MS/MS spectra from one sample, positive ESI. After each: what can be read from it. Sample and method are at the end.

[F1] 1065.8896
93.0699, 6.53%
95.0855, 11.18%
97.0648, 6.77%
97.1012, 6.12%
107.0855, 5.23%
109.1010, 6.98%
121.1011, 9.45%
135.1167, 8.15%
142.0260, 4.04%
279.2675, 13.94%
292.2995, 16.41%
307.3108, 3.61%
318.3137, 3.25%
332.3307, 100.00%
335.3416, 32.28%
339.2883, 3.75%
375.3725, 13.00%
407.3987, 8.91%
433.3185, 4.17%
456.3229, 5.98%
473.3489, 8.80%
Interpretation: By mass alone: 135.1167 C10H15+, 121.1011 C9H13+, 109.1010 C8H13+, 107.0855 C8H11+, 97.1012 C7H13+, 95.0855 C7H11+, 93.0699 C7H9+. RT 4006 s.

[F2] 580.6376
95.0856, 1.40% (C7H11+)
97.1011, 0.90% (C7H13+)
109.1012, 0.87% (C8H13+)
123.1169, 0.64%
254.2841, 1.41% (C17H36N+)
268.3000, 5.16% (C18H38N+)
272.2948, 15.54% (C17H38NO+)
282.3153, 2.41% (C19H40N+)
284.3311, 3.88% (C19H42N+)
285.3343, 0.92%
296.3311, 8.37% (C20H42N+)
298.3104, 0.69%
300.3260, 20.63% (C19H42NO+)
310.3464, 2.21% (C21H44N+)
324.3624, 7.11% (C22H46N+)
328.3573, 16.25% (C21H46NO+)
338.3778, 0.86% (C23H48N+)
352.3935, 2.97% (C24H50N+)
356.3887, 5.74% (C23H50NO+)
562.6302, 4.99% (C39H80N+ loss of H2O)
580.6389, 100.00% (precursor)
Interpretation: Ion C39H82NO+, likely [M+H]+ of C39H81NO; structure open. (p = 0.71). RT 4010 s.

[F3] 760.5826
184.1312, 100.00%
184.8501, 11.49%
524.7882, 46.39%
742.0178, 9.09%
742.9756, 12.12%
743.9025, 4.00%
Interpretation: Ion formula probably C42H83NO8P+. This scan alone may not settle the call. Much of the strong signal is not assigned to this ion. RT 4012 s.

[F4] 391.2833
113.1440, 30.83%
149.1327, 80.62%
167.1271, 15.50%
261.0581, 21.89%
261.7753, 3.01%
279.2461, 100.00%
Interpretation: Ion formula probably C24H39O4+. Much of the strong signal is not assigned to this ion. RT 4013 s.

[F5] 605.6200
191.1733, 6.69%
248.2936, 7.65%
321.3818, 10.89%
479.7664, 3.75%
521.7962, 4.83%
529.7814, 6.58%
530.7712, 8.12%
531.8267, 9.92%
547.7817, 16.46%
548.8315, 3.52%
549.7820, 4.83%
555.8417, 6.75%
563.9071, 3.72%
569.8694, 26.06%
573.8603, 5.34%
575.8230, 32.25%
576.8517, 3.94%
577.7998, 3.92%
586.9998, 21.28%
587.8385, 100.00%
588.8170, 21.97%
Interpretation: Ion formula probably C41H81O2+. Another ion of the same compound would help confirm this. RT 4014 s.

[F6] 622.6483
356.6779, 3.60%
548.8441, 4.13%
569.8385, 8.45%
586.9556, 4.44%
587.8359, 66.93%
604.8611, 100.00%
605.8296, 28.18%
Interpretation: Composition C41H84NO2+; not identified further. This scan alone may not settle the call. RT 4016 s.

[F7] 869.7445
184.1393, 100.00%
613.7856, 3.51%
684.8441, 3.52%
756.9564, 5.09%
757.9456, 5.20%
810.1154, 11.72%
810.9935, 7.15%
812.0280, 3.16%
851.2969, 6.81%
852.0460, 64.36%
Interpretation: Ion formula probably C51H102N2O6P+. This scan alone may not settle the call. RT 4018 s.

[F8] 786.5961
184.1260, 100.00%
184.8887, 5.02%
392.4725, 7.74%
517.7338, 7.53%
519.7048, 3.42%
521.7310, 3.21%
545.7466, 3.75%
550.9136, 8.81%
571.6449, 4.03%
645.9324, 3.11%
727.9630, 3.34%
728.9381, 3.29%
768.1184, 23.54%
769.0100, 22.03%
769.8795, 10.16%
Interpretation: Ion formula probably C44H85NO8P+. This scan alone may not settle the call. (p = 0.56). RT 4020 s.

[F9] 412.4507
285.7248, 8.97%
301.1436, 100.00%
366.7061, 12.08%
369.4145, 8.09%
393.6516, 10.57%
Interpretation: Ion formula probably C27H58NO+. RT 4022 s.

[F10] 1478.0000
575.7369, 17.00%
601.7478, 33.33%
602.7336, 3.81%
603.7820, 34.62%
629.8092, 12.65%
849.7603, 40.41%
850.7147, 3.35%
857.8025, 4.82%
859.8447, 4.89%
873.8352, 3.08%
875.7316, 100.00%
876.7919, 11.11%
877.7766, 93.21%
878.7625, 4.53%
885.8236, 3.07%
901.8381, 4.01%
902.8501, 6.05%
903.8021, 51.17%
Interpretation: Ion formula probably C81H148NaO17P2+. This scan alone may not settle the call. Much of the strong signal is not assigned to this ion. RT 4023 s.

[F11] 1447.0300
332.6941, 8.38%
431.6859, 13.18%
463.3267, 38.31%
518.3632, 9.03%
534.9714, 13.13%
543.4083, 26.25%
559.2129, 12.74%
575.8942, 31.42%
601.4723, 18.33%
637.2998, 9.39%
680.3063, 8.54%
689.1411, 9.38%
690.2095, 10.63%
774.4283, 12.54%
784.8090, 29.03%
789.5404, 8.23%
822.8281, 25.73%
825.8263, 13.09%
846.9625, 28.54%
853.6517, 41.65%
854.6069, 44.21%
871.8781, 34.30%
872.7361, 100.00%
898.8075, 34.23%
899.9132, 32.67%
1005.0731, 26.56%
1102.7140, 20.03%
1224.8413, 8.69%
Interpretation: Ion formula probably C79H150NO17P2+. Another ion of the same compound would help confirm this. Much of the strong signal is not assigned to this ion. RT 4026 s.

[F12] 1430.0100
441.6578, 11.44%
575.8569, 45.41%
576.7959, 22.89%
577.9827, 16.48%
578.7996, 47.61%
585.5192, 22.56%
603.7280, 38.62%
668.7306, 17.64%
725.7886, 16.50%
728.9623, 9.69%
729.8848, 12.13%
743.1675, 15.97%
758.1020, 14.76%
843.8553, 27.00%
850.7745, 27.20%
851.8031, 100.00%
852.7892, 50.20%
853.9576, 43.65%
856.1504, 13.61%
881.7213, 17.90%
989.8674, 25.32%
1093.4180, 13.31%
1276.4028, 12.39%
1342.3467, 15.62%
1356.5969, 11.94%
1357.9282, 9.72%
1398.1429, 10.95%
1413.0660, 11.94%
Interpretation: Ion formula probably C79H147O17P2+. Another ion of the same compound would help confirm this. Much of the strong signal is not assigned to this ion. RT 4029 s.

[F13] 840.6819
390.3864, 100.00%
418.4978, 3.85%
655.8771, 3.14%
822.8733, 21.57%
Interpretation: Likely the lipid PE 44:1 (C49H96NO8P, [M+H-H2O]+). (p = 0.71). RT 4030 s.

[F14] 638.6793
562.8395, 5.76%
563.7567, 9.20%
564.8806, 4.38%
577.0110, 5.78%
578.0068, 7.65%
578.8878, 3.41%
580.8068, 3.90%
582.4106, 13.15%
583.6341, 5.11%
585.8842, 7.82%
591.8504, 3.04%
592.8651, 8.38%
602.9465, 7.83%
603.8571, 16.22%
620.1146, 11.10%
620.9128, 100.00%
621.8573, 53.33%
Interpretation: Ion formula probably C42H88NO2+. This scan alone may not settle the call. RT 4031 s.

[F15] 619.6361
95.0855, 71.24% (C7H11+)
97.0648, 16.86% (C6H9O+)
97.1012, 49.58% (C7H13+)
99.0804, 24.37% (C6H11O+)
107.0856, 30.42% (C8H11+)
109.1011, 100.00% (C8H13+)
111.1169, 39.11% (C8H15+)
121.1008, 34.55% (C9H13+)
123.1168, 80.52% (C9H15+)
125.0962, 15.33% (C8H13O+)
125.1325, 11.83% (C9H17+)
127.1115, 7.43% (C8H15O+)
129.0911, 13.18% (C7H13O2+)
135.1168, 18.29% (C10H15+)
137.1322, 26.20% (C10H17+)
139.1114, 8.79% (C9H15O+)
149.1320, 22.60% (C11H17+)
151.1476, 22.52% (C11H19+)
153.1264, 9.03% (C10H17O+)
154.1226, 8.42%
163.1477, 16.70% (C12H19+)
165.1633, 10.24% (C12H21+)
171.1460, 7.45%
177.1630, 9.34% (C13H21+)
191.1785, 8.94% (C14H23+)
388.1721, 7.65%
589.6433, 10.47%
601.6461, 16.99%
Interpretation: Ion C42H83O2+, likely [M+H]+ of C42H82O2; structure open. (p = 0.84). RT 4034 s.

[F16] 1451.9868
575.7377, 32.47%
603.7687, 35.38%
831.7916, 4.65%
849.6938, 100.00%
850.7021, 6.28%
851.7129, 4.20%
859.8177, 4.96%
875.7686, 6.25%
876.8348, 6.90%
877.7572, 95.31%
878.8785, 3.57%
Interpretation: Ion formula probably C79H146NaO17P2+. This scan alone may not settle the call. Much of the strong signal is not assigned to this ion. RT 4037 s.

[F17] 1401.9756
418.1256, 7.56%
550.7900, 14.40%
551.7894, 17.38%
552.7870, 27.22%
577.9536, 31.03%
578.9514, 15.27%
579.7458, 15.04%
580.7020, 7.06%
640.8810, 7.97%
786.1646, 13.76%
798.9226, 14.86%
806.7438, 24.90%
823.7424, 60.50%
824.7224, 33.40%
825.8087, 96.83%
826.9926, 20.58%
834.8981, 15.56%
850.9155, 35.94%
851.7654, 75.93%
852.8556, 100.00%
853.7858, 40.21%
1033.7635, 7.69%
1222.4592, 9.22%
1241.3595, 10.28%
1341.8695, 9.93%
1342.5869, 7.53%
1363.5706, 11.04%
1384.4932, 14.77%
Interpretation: Ion formula probably C77H143O17P2+. Another ion of the same compound would help confirm this. Much of the strong signal is not assigned to this ion. RT 4037 s.

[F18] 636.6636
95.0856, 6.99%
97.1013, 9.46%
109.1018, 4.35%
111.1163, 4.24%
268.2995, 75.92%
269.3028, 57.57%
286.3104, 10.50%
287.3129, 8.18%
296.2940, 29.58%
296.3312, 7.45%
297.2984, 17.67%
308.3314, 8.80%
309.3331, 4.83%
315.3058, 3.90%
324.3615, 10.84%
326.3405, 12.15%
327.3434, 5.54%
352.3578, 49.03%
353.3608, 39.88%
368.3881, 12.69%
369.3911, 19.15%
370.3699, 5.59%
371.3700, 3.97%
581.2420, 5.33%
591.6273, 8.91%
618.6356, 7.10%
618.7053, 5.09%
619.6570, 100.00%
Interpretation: Ion C42H86NO2+, likely [M+H]+ of C42H85NO2; structure open. RT 4039 s.

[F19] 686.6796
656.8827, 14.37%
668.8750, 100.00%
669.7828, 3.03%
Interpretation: Ion formula probably C46H88NO2+. Much of the strong signal is not assigned to this ion. RT 4041 s.

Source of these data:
Source: Homo sapiens
Mass spectrometer: LTQ Orbitrap Velos
Run details: treatment: mock infection; method: lipidomics LC-MS/MS positive mode, HSS T3 column, LTQ Orbitrap Velos; time: 48 h; material: primary human airway epithelial cells
Data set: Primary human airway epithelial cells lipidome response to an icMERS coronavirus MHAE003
